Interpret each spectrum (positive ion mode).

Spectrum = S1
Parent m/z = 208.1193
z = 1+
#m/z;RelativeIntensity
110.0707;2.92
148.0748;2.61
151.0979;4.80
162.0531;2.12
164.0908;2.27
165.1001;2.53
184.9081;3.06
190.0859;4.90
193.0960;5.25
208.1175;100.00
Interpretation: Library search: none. Formula candidates: C9H14N5O+ (score 0.10, explains 47%). Fragments with one fitting formula: 151.0979 C7H11N4+. It comes off at 85 s.

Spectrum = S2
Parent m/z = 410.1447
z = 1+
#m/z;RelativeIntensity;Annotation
57.0707;8.62;C4H9+
74.0971;100.00;C4H12N+
124.0761;7.49;C7H10NO+
180.0646;6.13;
218.0721;33.84;
303.3308;8.23;
328.1200;7.71;
346.1330;6.11;
364.1039;6.87;C17H18NO8+ loss of C2H6O
392.1382;6.23;
Interpretation: Tentative composition C19H24NO9+. Another ion of the same compound would help confirm this. It comes off at 142 s.

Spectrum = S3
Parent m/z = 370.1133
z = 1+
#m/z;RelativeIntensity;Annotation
57.0705;9.61;C4H9+
74.0970;100.00;C4H12N+
278.1021;6.60;
288.0877;6.36;C15H14NO5+ loss of CH6O4
292.0824;5.64;C14H14NO6+ loss of C2H6O3
306.0983;8.94;C15H16NO6+ loss of CH2O2 + H2O
324.1068;5.72;
334.0917;8.99;
352.1008;8.77;
352.1420;7.90;
Interpretation: Tentative composition C16H20NO9+. This scan alone may not settle the call. It comes off at 143 s.

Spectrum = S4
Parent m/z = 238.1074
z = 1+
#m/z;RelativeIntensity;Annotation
122.0602;19.03;C7H8NO+ loss of C5H8O3
134.0597;9.39;C8H8NO+ loss of C4H8O3
164.1070;10.75;C10H14NO+ loss of C2H2O3
192.1009;10.60;
202.0493;6.20;
202.0856;7.59;
206.1172;7.36;
220.0608;12.17;
220.0970;100.00;C12H14NO3+ loss of H2O
238.1067;47.07;precursor
Interpretation: Ion C12H16NO4+, likely [M+H]+ of C12H15NO4; structure open. It comes off at 155 s.

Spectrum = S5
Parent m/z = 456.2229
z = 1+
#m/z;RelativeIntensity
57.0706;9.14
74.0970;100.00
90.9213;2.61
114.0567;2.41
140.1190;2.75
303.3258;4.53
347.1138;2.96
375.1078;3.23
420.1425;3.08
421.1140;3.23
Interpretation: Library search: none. Formula candidates: C22H34NO9+ (score 0.18, explains 35%). Fragments with one fitting formula: 74.0970 C4H12N+. It comes off at 164 s.

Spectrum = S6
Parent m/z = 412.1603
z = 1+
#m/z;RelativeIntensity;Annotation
57.0706;11.21;C4H9+
74.0970;100.00;C4H12N+
142.0043;2.48;
187.0740;3.26;
191.0696;2.62;
331.0786;3.28;
331.1182;3.06;
335.7338;2.52;
377.1263;4.05;
394.1458;2.91;
Interpretation: Tentative composition C19H26NO9+. Another ion of the same compound would help confirm this. It comes off at 173 s.

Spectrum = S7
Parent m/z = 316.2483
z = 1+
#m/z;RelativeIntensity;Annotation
57.0705;7.70;C4H9+
74.0971;100.00;C4H12N+
95.0495;4.85;C6H7O+
134.0962;6.79;C9H12N+ loss of C8H22O4
165.0908;4.94;C10H13O2+ loss of C7H21NO2
218.1780;26.64;
253.1057;5.96;
263.0906;5.08;
270.1212;7.59;
274.1070;8.55;
Interpretation: Tentative composition C17H34NO4+. It comes off at 211 s.

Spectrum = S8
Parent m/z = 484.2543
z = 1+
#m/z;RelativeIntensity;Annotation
57.0706;10.21;C4H9+
74.0970;100.00;C4H12N+
88.9104;1.63;
159.0815;1.77;
311.1285;1.94;
446.1890;1.99;
449.1438;2.76;
Interpretation: Tentative composition C24H38NO9+. It comes off at 243 s.
Chance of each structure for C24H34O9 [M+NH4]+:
- 26% T-2 TOXIN, CC(=O)OCC12CC(OC(=O)CC(C)C)C(C)=CC1OC1C(O)C(OC(C)=O)C2(C)C12CO2
- 74% other

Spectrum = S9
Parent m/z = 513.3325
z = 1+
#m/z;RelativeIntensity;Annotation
57.0706;5.61;C4H9+
74.0970;68.46;C4H12N+
75.1003;8.75;
160.1121;51.90;C11H14N+
162.8783;5.09;
219.2446;16.49;
279.7046;4.69;
294.2226;5.72;C21H28N+
312.2327;11.20;C21H30NO+
513.3327;100.00;precursor
Interpretation: Tentative composition C30H45N2O5+. It comes off at 280 s.

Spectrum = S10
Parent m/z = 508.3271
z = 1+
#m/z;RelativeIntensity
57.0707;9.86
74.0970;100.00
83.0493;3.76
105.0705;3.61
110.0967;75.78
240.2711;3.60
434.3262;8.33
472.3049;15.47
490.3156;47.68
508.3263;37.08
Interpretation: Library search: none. No confident formula. Fragments with one fitting formula: 110.0967 C7H12N+, 74.0970 C4H12N+. It comes off at 300 s.

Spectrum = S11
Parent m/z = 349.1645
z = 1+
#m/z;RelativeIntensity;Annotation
107.0861;29.37;C8H11+
119.0858;18.40;C9H11+
125.0964;27.25;C8H13O+
161.0961;19.01;C11H13O+ loss of C8H12O5
171.1170;17.68;C13H15+ loss of C6H10O6
207.1012;100.00;C12H15O3+ loss of C7H10O3
219.8192;18.76;
257.1533;15.84;
285.1479;23.54;
331.1937;29.20;
Interpretation: Ion C19H25O6+, likely [M+H]+ of C19H24O6; structure open. It comes off at 406 s.

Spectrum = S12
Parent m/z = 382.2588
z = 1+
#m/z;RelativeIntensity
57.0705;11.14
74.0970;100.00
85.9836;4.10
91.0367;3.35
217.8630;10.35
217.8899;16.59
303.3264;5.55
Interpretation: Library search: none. Formula candidates: C21H36NO5+ (score 0.58, explains 50%). Top candidate: [M+H]+ of C21H35NO5. Under C21H36NO5+: fragment formulas: 74.0970 C4H12N+, 57.0705 C4H9+. It comes off at 517 s.

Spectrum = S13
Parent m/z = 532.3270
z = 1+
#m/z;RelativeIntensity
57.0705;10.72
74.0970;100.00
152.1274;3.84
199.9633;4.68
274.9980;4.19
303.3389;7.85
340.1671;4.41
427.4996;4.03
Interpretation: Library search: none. Formula candidates: C30H46NO7+ (score 0.58, explains 66%). Under C30H46NO7+: fragments: 74.0970 C4H12N+, 57.0705 C4H9+. It comes off at 520 s.

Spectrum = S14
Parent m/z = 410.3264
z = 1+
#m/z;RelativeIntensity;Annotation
57.0707;10.35;C4H9+
71.9884;3.92;
74.0970;100.00;C4H12N+
88.0939;4.08;
89.9305;4.06;
137.1124;4.05;
220.1690;14.61;
Interpretation: Tentative composition C24H44NO4+. It comes off at 572 s.

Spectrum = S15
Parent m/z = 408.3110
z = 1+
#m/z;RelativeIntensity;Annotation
57.0706;11.46;C4H9+
62.0371;6.16;
74.0971;100.00;C4H12N+
224.7832;12.52;
240.0939;5.79;
Interpretation: Tentative composition C24H42NO4+. It comes off at 578 s.

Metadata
Source given for the study: environmental samples
Instrument: Q Exactive
Preparation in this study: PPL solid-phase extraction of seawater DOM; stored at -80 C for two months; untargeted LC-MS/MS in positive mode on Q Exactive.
Method: LC-MS/MS positive mode, Q Exactive
Material: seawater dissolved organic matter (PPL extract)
Setting: CTD cast seawater
Dataset: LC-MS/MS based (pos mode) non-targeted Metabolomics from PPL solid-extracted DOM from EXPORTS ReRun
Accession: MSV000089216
